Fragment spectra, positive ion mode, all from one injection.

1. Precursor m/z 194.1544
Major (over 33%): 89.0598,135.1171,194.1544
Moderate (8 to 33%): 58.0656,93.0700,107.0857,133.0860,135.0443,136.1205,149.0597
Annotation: C12H20NO+; most likely C12H19NO as [M+H]+. No structure assigned. This scan alone may not settle the call. Confidence 0.79. It comes off at 6.4 min.
Annotated peaks: 58.0656: C3H8N+ loss of C9H12O; 93.0700: C7H9+ loss of C5H11NO; 107.0857: C8H11+ loss of C4H9NO; 135.1171: C10H15+ loss of C2H5NO; 194.1544: C12H20NO+ (precursor)

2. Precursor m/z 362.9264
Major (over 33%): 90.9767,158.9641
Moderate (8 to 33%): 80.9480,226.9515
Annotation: Likely inorganic or metal-containing ion. Confidence 0.80. It comes off at 6.4 min.

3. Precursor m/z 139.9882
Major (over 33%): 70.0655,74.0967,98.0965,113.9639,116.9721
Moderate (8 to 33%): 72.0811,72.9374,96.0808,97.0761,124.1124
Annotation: Likely inorganic or metal-containing ion. This scan alone may not settle the call. Confidence 0.78. It comes off at 6.0 min.

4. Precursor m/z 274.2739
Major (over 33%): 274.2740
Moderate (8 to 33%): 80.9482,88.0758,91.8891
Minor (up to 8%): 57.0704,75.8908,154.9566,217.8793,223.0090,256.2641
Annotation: The ion is C16H36NO2+. It comes off at 6.3 min.

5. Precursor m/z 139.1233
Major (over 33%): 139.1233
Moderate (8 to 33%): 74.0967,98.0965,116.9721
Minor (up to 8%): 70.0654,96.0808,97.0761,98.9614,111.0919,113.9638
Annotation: Ion formula probably C8H15N2+. This spectrum alone may not be enough to confirm it. Confidence 0.78. It comes off at 6.1 min.
Annotated peaks: 70.0654: C4H8N+ loss of C4H7N; 74.0967: C4H12N+ loss of C4H3N; 96.0808: C6H10N+ loss of C2H5N; 97.0761: C5H9N2+ loss of C3H6; 98.0965: C6H12N+ loss of C2H3N; 111.0919: C6H11N2+ loss of C2H4; 139.1233: C8H15N2+ (precursor)

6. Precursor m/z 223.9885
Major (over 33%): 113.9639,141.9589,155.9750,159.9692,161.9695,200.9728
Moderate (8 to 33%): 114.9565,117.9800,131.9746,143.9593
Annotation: Likely inorganic or metal-containing ion. Confidence 0.80. It comes off at 6.1 min.

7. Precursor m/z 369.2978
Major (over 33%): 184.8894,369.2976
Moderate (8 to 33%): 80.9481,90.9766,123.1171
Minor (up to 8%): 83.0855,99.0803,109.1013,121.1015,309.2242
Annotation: Ion formula probably C20H42NaO4+. Another ion of the same compound would help confirm this. It comes off at 6.5 min.

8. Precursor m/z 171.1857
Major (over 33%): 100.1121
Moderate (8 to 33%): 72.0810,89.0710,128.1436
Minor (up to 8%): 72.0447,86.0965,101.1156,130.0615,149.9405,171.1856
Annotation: C10H23N2+; most likely C10H22N2 as [M+H]+. No structure assigned. Confidence 0.90. It comes off at 6.5 min.
Annotated peaks: 72.0810: C4H10N+ loss of C6H13N; 86.0965: C5H12N+ loss of C5H11N; 100.1121: C6H14N+ loss of C4H9N; 128.1436: C8H18N+ loss of C2H5N; 171.1856: C10H23N2+ (precursor)

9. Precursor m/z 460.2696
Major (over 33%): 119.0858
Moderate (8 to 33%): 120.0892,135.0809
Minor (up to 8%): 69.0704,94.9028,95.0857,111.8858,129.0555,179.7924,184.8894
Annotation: Ion formula probably C26H38NO6+. This scan alone may not settle the call. Confidence 0.70. It comes off at 6.4 min.
Annotated peaks: 69.0704: C5H9+; 95.0857: C7H11+; 119.0858: C9H11+; 129.0555: C6H9O3+; 135.0809: C9H11O+

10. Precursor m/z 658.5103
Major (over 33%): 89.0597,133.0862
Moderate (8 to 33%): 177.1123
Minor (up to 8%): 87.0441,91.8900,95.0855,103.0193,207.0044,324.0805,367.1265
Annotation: C33H72NO11+; most likely C33H68O11 as [M+NH4]+. No structure assigned. Likely class: Organooxygen compounds. Confidence 0.77. It comes off at 6.1 min.
Annotated peaks: 87.0441: C4H7O2+; 89.0597: C4H9O2+; 95.0855: C7H11+; 133.0862: C6H13O3+; 177.1123: C8H17O4+
Possible structures for C33H68O11 [M+NH4]+ (probability): 23% C13-Alcohol-10-ethoxylate, CCCCCCCCCCCCCOCCOCCOCCOCCOCCOCCOCCOCCOCCOCCO; 20% CCCCCCCCCCCC(C)OCCOCCOCCOCCOCCOCCOCCOCCOCCOCCO; 5% CC(C)CCCCCCCCCCOCCOCCOCCOCCOCCOCCOCCOCCOCCOCCO; 52% none of these

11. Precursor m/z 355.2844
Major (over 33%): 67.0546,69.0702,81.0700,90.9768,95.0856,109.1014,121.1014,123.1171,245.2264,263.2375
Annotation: C21H39O4+; most likely C21H38O4 as [M+H]+. No structure assigned. Confidence 0.95. It comes off at 6.2 min.
Annotated peaks: 67.0546: C5H7+; 69.0702: C5H9+; 81.0700: C6H9+; 95.0856: C7H11+; 109.1014: C8H13+; 121.1014: C9H13+; 123.1171: C9H15+; 245.2264: C18H29+ loss of C3H10O4; 263.2375: C18H31O+ loss of C3H8O3

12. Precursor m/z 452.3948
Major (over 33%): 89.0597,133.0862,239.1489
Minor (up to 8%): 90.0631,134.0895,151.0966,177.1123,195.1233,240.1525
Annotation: [M+NH4]+ of C24H50O6; probably CCCCCCCCCCCCCCOCCOCCOCCOCCOCCO or a near isomer. Confidence 0.74. It comes off at 6.6 min.
Annotated peaks: 151.0966: C6H15O4+; 239.1489: C10H23O6+
Possible structures for C24H50O6 [M+NH4]+ (probability): 74% CCCCCCCCCCCCCCOCCOCCOCCOCCOCCO; 26% none of these

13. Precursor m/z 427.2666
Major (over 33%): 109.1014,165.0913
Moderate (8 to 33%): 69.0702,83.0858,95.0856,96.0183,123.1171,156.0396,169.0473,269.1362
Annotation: Ion formula probably C21H40NaO7+. This scan alone may not settle the call. Confidence 0.70. It comes off at 6.0 min.
Annotated peaks: 69.0702: C5H9+; 83.0858: C6H11+; 95.0856: C7H11+; 109.1014: C8H13+; 123.1171: C9H15+; 165.0913: C10H13O2+; 169.0473: C6H10NaO4+; 269.1362: C12H22NaO5+ loss of C9H18O2

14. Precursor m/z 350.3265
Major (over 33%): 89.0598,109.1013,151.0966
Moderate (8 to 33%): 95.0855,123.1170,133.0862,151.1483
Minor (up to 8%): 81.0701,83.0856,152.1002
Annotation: Tentatively 2-[2-(2-tridecoxyethoxy)ethoxy]ethanol, CCCCCCCCCCCCCOCCOCCOCCO or a related isomer (C19H40O4, [M+NH4]+). Likely class: Organooxygen compounds. Confidence 0.51. It comes off at 6.3 min.
Annotated peaks: 81.0701: C6H9+; 83.0856: C6H11+; 95.0855: C7H11+; 109.1013: C8H13+; 123.1170: C9H15+; 151.0966: C6H15O4+ loss of C13H29N; 151.1483: C11H19+ loss of C8H25NO4
Possible structures for C19H40O4 [M+NH4]+ (probability): 38% 2-[2-(2-tridecoxyethoxy)ethoxy]ethanol, CCCCCCCCCCCCCOCCOCCOCCO; 5% 2-[2-(2-tridecan-2-yloxyethoxy)ethoxy]ethanol, CCCCCCCCCCCC(C)OCCOCCOCCO; 4% 2-[2-[2-(11-methyldodecoxy)ethoxy]ethoxy]ethanol, CC(C)CCCCCCCCCCOCCOCCOCCO; 53% none of these

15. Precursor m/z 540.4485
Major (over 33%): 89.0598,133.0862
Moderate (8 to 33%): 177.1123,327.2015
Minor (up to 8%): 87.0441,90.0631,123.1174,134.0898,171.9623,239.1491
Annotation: Tentatively CCCCCCCCCCCCCCOCCOCCOCCOCCOCCOCCOCCO or a related isomer (C28H58O8, [M+NH4]+). Confidence 0.59. It comes off at 6.6 min.
Annotated peaks: 123.1174: C9H15+; 327.2015: C14H31O8+
Possible structures for C28H58O8 [M+NH4]+ (probability): 59% CCCCCCCCCCCCCCOCCOCCOCCOCCOCCOCCOCCO; 41% none of these

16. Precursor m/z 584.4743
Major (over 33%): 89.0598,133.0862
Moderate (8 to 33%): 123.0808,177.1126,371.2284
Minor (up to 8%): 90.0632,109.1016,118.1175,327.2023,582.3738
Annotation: Tentatively CCCCCCCCCCCCCCOCCOCCOCCOCCOCCOCCOCCOCCO or a related isomer (C30H62O9, [M+NH4]+). Likely class: Organooxygen compounds. Confidence 0.58. It comes off at 6.5 min.
Annotated peaks: 89.0598: C4H9O2+; 109.1016: C8H13+; 133.0862: C6H13O3+; 177.1126: C8H17O4+; 327.2023: C14H31O8+; 371.2284: C16H35O9+
Possible structures for C30H62O9 [M+NH4]+ (probability): 58% CCCCCCCCCCCCCCOCCOCCOCCOCCOCCOCCOCCOCCO; 42% none of these

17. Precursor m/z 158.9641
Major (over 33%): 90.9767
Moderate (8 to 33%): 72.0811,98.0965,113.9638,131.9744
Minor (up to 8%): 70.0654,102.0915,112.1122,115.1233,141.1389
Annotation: Likely inorganic or metal-containing ion. This scan alone may not settle the call. Confidence 0.77. It comes off at 6.0 min.

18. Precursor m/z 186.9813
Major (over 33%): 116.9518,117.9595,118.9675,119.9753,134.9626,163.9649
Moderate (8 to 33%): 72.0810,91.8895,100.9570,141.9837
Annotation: Likely inorganic or metal-containing ion. Confidence 0.80. It comes off at 6.0 min.

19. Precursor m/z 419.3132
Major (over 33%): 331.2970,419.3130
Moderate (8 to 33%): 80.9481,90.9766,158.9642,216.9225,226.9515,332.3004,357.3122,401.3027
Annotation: C24H44NaO4+; most likely C24H44O4 as [M+Na]+. No structure assigned. It comes off at 6.2 min.

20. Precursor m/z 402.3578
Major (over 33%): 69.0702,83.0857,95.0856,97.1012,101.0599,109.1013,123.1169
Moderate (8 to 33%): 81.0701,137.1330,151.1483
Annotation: C23H48NO4+; most likely C23H44O4 as [M+NH4]+. No structure assigned. Confidence 0.84. It comes off at 6.4 min.
Annotated peaks: 69.0702: C5H9+; 81.0701: C6H9+; 83.0857: C6H11+; 95.0856: C7H11+; 97.1012: C7H13+; 101.0599: C5H9O2+; 109.1013: C8H13+; 123.1169: C9H15+; 137.1330: C10H17+; 151.1483: C11H19+

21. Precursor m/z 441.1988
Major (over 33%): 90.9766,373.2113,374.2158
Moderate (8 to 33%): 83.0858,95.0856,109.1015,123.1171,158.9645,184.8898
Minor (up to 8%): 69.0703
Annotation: Small ions: 123.1171 C9H15+, 109.1015 C8H13+, 95.0856 C7H11+, 83.0858 C6H11+, 69.0703 C5H9+. It comes off at 6.5 min.

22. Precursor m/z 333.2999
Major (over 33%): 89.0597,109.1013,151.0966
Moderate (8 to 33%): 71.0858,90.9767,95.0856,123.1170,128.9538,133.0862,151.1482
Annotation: C19H41O4+; most likely C19H40O4 as [M+H]+. No structure assigned. Confidence 0.88. It comes off at 6.3 min.
Annotated peaks: 71.0858: C5H11+; 95.0856: C7H11+; 109.1013: C8H13+; 123.1170: C9H15+; 151.0966: C6H15O4+ loss of C13H26; 151.1482: C11H19+ loss of C8H22O4
Possible structures for C19H40O4 [M+H]+ (probability): 50% 2-[2-(2-tridecoxyethoxy)ethoxy]ethanol, CCCCCCCCCCCCCOCCOCCOCCO; 50% none of these

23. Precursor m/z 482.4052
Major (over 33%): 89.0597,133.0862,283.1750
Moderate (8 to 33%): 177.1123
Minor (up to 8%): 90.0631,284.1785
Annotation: C25H56NO7+; most likely C25H52O7 as [M+NH4]+. No structure assigned. Confidence 0.88. It comes off at 6.3 min.
Annotated peaks: 283.1750: C12H27O7+ loss of C13H29N
Possible structures for C25H52O7 [M+NH4]+ (probability): 27% CCCCCCCCCCCCCOCCOCCOCCOCCOCCOCCO; 8% CCCCCCCCCCCC(C)OCCOCCOCCOCCOCCOCCO (in silico); 65% none of these

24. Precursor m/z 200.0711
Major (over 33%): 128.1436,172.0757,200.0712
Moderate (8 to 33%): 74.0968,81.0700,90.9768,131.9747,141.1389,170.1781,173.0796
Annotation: Ion formula probably C12H10NO2+. This spectrum alone may not be enough to confirm it. It comes off at 6.6 min.

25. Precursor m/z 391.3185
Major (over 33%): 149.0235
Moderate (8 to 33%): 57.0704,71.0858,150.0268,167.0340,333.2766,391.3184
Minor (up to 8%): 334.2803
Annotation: Small ions: 71.0858 C5H11+, 57.0704 C4H9+. Formula candidates: C23H44NaO3+ (score 0.12, explains 59%). It comes off at 6.3 min.

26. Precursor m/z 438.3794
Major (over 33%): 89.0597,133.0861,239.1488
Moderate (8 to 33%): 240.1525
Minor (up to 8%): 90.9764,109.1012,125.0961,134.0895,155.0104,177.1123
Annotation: C23H52NO6+; most likely C23H48O6 as [M+NH4]+. No structure assigned. Confidence 0.89. It comes off at 6.2 min.
Annotated peaks: 109.1012: C8H13+; 239.1488: C10H23O6+ loss of C13H29N
Possible structures for C23H48O6 [M+NH4]+ (probability): 13% 2-[2-[2-[2-(2-tridecoxyethoxy)ethoxy]ethoxy]ethoxy]ethanol, CCCCCCCCCCCCCOCCOCCOCCOCCOCCO; 8% CCCCCCCCCCCC(C)OCCOCCOCCOCCOCCO (in silico); 3% CCCCCCCC(CCCCC)OCCOCCOCCOCCOCCO; 76% none of these

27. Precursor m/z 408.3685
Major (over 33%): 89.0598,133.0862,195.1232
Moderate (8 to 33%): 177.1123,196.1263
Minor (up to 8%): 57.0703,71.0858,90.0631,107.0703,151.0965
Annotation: Tentatively 2-[2-[2-(2-tetradecoxyethoxy)ethoxy]ethoxy]ethanol, CCCCCCCCCCCCCCOCCOCCOCCOCCO or a related isomer (C22H46O5, [M+NH4]+). Confidence 0.63. It comes off at 6.6 min.
Annotated peaks: 57.0703: C4H9+; 71.0858: C5H11+; 107.0703: C4H11O3+; 151.0965: C6H15O4+; 195.1232: C8H19O5+
Possible structures for C22H46O5 [M+NH4]+ (probability): 63% 2-[2-[2-(2-tetradecoxyethoxy)ethoxy]ethoxy]ethanol, CCCCCCCCCCCCCCOCCOCCOCCOCCO; 37% none of these

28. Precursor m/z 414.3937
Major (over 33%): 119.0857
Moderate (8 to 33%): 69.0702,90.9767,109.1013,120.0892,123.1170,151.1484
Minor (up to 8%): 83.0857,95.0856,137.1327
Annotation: Small ions: 151.1484 C11H19+, 137.1327 C10H17+, 123.1170 C9H15+, 119.0857 C9H11+, 109.1013 C8H13+, 95.0856 C7H11+, 83.0857 C6H11+, 69.0702 C5H9+. Formula candidates: C25H52NO3+ (score 0.38, explains 74%). It comes off at 6.3 min.

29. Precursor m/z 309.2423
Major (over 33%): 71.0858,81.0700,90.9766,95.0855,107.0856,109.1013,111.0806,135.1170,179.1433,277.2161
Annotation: Tentatively the lipid FA 18:3;O methyl ester (C19H32O3, [M+H]+). This scan alone may not settle the call. Confidence 0.57. It comes off at 6.3 min.
Annotated peaks: 71.0858: C5H11+; 81.0700: C6H9+; 95.0855: C7H11+; 107.0856: C8H11+; 109.1013: C8H13+; 111.0806: C7H11O+ loss of C12H22O2; 135.1170: C10H15+ loss of C9H18O3; 179.1433: C12H19O+ loss of C7H14O2; 277.2161: C18H29O2+ loss of CH4O

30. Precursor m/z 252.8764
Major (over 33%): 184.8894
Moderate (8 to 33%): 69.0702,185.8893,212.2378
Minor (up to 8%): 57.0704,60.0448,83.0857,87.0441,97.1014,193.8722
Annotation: Not annotated. It comes off at 6.4 min.

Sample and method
Organism or sample type: Mus musculus
Instrument: Q Exactive
Study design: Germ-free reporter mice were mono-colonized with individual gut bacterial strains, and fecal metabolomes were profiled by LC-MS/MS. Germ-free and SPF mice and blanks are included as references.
Treatment: mono-colonized with Klebsiella sp
Material: feces
Title: Mono-Colonized GF Reporter Mice
Repository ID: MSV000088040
